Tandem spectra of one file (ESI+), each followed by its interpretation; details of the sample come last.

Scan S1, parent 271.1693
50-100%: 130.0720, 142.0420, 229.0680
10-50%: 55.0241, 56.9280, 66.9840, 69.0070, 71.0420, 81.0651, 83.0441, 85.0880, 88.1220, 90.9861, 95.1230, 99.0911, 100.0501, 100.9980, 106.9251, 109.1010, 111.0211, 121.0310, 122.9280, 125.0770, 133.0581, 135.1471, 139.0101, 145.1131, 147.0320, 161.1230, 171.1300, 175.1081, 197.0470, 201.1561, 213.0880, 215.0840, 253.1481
No formula scored well. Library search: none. Elutes at 2.3 min.

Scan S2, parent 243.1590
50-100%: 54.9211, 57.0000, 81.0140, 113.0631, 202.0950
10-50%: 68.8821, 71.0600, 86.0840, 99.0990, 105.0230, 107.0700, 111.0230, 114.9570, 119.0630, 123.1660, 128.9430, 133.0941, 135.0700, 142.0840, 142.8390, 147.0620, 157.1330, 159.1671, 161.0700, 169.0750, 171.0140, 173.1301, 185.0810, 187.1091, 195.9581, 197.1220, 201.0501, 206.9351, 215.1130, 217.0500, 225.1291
No formula scored well. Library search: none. Elutes at 2.3 min.

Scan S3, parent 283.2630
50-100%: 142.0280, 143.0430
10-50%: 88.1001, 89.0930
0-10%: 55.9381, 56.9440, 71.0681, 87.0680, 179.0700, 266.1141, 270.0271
Tentative composition C18H35O2+. Some main peaks are unassigned, so the spectrum may be mixed. Elutes at 2.3 min.

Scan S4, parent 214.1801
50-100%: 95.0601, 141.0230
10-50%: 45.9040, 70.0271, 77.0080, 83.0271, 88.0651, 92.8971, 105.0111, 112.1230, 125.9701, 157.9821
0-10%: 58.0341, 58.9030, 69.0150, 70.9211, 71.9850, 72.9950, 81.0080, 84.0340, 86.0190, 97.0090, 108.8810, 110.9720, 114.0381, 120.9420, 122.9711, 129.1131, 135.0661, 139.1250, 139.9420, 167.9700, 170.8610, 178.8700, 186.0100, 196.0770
Tentative composition C12H24NO2+. Some main peaks are unassigned, so the spectrum may be mixed. Elutes at 2.3 min.

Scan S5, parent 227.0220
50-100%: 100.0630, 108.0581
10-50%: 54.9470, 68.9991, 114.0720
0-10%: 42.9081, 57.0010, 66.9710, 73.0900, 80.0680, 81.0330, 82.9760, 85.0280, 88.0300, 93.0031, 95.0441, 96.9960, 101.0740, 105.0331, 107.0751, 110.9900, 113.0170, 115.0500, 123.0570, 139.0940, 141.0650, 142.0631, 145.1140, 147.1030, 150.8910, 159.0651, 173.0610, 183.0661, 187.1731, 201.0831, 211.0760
No formula scored well. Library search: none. Elutes at 2.3 min.

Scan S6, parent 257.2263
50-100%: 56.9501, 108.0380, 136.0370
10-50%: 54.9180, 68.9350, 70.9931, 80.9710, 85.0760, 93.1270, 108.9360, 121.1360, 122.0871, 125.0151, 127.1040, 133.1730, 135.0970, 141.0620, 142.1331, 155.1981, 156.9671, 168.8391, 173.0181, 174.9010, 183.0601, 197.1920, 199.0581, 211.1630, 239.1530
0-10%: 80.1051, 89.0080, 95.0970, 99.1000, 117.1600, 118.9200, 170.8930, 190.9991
No formula scored well. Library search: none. Elutes at 2.3 min.

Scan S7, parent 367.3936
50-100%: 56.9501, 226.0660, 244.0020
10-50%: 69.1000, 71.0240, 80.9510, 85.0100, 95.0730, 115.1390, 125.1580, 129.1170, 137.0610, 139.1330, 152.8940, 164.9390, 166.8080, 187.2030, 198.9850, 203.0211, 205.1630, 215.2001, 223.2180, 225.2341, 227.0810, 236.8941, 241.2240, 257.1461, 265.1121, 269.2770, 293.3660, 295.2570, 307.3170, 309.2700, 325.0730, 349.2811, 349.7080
No formula scored well. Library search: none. Elutes at 2.3 min.

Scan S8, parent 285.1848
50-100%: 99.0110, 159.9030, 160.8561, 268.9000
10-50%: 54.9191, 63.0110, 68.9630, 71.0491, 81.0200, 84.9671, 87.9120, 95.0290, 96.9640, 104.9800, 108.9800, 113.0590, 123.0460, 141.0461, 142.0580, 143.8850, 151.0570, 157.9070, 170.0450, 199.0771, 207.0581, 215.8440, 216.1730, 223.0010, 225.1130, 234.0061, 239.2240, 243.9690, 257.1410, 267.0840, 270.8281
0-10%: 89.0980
No formula scored well. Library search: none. Elutes at 2.3 min.

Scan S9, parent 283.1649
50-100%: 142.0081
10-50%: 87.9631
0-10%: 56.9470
Tentative composition C14H23N2O4+. This scan alone may not settle the call. Some main peaks are unassigned, so the spectrum may be mixed. Elutes at 2.3 min.

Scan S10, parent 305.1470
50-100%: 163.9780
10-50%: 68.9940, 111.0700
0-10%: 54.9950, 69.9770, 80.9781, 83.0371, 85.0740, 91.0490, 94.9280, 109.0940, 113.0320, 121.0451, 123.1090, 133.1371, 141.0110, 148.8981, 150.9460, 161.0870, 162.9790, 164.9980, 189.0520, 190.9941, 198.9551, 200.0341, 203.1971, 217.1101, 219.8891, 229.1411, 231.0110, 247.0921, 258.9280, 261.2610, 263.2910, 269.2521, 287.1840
Tentative composition C14H22N2NaO4+. This ion alone may not settle the call. Some main peaks are unassigned, so the spectrum may be mixed. Elutes at 2.3 min.

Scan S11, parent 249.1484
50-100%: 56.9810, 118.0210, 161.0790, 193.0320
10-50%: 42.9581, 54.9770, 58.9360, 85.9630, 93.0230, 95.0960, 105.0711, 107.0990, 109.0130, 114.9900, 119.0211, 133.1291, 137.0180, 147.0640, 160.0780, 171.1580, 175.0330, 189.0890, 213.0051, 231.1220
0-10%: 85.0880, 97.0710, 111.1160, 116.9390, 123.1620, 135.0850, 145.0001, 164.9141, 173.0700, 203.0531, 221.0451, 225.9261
Tentative composition C15H21O3+. Some main peaks are unassigned, so the spectrum may be mixed. Elutes at 2.3 min.

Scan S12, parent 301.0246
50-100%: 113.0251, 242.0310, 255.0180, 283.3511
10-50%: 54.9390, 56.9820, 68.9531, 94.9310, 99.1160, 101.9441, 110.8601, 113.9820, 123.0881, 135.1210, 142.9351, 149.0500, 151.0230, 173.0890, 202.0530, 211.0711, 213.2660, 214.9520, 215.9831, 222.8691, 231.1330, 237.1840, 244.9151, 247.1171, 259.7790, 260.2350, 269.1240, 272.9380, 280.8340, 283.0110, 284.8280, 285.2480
Neutral losses: CH2O2 to 255.0180. No formula scored well. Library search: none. Elutes at 2.3 min.

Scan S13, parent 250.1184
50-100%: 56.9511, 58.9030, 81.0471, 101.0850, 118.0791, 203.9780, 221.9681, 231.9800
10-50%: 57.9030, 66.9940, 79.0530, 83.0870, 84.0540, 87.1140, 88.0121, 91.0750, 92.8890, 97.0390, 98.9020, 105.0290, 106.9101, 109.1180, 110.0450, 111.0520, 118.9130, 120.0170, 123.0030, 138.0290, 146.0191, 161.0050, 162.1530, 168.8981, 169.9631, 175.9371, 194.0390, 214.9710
No formula scored well. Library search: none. Elutes at 2.3 min.

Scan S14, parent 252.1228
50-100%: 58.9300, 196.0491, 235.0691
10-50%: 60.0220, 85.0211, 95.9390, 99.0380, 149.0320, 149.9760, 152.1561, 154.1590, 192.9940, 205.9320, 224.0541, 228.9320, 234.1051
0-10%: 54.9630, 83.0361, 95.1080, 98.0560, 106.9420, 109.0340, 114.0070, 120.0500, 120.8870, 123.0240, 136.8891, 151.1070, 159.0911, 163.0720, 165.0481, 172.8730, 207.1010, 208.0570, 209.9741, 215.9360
No formula scored well. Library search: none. Elutes at 2.3 min.

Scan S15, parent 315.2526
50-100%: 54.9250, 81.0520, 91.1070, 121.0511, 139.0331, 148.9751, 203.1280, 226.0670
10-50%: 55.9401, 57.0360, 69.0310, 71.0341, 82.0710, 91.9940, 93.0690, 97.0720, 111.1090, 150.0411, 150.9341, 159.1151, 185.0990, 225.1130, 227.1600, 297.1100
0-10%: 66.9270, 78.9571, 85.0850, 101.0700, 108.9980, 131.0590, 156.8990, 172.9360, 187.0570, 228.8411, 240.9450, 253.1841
Tentative composition C18H35O4+. Some main peaks are unassigned, so the spectrum may be mixed. Elutes at 2.3 min.

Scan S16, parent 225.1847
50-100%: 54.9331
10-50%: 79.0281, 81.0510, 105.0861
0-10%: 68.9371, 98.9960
The ion is C14H25O2+. This scan alone may not settle the call. Some main peaks are unassigned, so the spectrum may be mixed. Elutes at 2.3 min.

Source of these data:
Source: Homo sapiens
MS platform: Orbitrap Eclipse
Method: MS/MS in quadrupole linear ion trap
Material: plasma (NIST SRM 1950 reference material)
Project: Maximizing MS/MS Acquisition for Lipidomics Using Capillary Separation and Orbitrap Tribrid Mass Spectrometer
